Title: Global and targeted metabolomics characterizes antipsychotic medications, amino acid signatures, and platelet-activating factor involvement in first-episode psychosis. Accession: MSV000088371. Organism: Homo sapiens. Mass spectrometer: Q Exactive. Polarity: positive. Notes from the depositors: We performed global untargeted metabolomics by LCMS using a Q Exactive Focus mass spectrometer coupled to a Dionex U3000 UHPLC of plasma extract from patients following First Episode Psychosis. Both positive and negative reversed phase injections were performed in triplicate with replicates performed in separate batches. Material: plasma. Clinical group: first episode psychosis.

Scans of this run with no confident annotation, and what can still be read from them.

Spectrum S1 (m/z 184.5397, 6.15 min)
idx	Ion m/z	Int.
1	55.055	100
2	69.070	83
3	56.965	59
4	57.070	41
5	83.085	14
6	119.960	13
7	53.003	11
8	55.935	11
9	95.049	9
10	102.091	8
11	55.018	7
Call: No formula scored well. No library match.

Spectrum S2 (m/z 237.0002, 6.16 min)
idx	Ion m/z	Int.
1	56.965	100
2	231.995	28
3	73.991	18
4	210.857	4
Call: Probably not a sample metabolite as such: calcium adduct ion, CaC8H9N2O2S+.

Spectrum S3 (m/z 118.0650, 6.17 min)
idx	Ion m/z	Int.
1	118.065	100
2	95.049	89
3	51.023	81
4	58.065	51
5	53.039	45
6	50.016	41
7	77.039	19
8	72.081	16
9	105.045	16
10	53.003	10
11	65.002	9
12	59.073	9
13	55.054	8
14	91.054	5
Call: The ion is C8H8N+.

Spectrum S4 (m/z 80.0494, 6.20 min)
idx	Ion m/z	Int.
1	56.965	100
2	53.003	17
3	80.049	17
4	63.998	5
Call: Best ion formula, uncertain: C5H6N+. The call may need more than this one scan. Much of the strong signal is not assigned to this ion.

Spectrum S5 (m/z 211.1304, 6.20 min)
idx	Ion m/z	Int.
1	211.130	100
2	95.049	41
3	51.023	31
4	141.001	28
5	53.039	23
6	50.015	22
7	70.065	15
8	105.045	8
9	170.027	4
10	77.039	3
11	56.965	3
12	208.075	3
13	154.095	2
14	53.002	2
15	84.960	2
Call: No formula scored well. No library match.

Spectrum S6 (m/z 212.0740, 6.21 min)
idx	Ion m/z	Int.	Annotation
1	95.049	100	C6H7O+
2	51.023	70	C4H3+
3	141.000	60	C6H5O2S+ loss of C4H9N
4	50.016	46	C4H2+•
5	53.039	44	C4H5+
6	70.065	38	C4H8N+
7	212.074	28	precursor
8	105.045	20
9	56.965	11
10	55.055	11	C4H7+
11	57.070	7	C4H9+
12	83.882	5
13	126.138	5
14	67.054	5	C5H7+
15	90.103	5
Call: Best ion formula, uncertain: C10H14NO2S+.
Candidates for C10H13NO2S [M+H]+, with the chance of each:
1-(benzenesulfonyl)pyrrolidine, O=S(=O)(c1ccccc1)N1CCCC1: 0.44
none of these: 0.56

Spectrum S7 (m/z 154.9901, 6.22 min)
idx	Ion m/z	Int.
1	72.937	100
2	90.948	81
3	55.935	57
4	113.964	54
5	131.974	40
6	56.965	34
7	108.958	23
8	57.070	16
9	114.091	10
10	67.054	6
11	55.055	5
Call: Reads as inorganic or metal-containing ion.

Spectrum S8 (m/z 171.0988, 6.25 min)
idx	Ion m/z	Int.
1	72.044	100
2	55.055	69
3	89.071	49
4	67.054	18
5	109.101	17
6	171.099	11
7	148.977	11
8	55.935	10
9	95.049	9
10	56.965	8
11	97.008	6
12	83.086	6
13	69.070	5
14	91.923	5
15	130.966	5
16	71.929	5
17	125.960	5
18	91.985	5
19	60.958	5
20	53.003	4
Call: Small ions: 95.049 C6H7O+. No formula scored well. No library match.

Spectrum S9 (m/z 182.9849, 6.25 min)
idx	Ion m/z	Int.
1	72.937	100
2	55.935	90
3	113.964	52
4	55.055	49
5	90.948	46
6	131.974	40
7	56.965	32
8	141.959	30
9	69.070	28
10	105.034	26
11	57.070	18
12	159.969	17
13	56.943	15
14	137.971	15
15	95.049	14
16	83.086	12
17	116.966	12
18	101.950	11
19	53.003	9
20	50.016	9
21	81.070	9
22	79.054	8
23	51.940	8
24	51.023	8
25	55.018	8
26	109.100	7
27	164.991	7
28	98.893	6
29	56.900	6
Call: Reads as inorganic or metal-containing ion.

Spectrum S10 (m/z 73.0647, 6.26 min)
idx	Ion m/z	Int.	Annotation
1	55.055	100	C4H7+ loss of H2O
2	73.065	17	precursor
3	60.958	12
4	53.003	6
Call: Likely formula C4H8O ([M+H]+, ion C4H9O+).
Candidates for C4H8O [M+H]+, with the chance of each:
Tetrahydrofuran, C1CCOC1: 0.34
Butanone, CCC(C)=O: 0.08
2-methylpropanal, CC(C)C=O: 0.06
Cyclobutanol, OC1CCC1: 0.03
none of these: 0.49

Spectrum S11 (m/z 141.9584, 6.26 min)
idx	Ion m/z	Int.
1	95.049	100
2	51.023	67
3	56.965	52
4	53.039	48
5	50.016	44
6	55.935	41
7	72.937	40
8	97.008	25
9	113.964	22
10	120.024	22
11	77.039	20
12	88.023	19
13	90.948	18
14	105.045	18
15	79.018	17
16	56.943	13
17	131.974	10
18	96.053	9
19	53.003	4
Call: Probably not a sample metabolite as such: iron adduct ion, FeC3H4NO2+.

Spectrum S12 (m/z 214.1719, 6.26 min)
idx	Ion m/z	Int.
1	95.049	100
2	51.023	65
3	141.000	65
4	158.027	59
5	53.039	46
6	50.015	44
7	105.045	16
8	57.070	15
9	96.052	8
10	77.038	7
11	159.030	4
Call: No formula scored well. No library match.

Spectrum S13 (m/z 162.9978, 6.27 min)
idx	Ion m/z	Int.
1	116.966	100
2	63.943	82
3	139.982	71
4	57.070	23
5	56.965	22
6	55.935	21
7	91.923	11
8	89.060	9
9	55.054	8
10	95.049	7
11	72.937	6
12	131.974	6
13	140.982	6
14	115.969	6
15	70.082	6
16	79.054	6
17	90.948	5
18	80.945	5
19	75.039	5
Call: Reads as inorganic or metal-containing ion.

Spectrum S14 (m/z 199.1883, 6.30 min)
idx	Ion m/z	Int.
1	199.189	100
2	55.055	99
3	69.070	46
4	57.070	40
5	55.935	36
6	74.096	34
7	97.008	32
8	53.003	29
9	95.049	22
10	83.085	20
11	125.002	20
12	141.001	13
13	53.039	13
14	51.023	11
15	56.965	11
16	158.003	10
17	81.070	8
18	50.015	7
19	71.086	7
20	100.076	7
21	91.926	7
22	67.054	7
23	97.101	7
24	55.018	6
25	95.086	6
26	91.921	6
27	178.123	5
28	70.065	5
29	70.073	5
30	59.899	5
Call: Small ions: 74.096 C4H12N+. No formula scored well. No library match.

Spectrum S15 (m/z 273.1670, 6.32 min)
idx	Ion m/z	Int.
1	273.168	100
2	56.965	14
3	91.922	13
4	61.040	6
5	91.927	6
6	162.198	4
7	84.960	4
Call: The ion is C12H26NaO5+. This ion alone may not settle the call.

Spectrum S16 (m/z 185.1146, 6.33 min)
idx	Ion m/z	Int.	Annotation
1	55.055	100	C4H7+
2	69.070	80	C5H9+
3	56.965	65
4	185.115	58	precursor
5	57.070	44	C4H9+
6	55.935	23
7	84.960	16
8	81.070	14	C6H9+
9	57.935	13
10	65.039	13	C5H5+
11	55.018	12	C3H3O+
12	83.085	11	C6H11+
13	137.971	10
14	53.003	10
15	79.054	9	C6H7+
Call: Best ion formula, uncertain: C8H18NaO3+. A better scan would help confirm this.
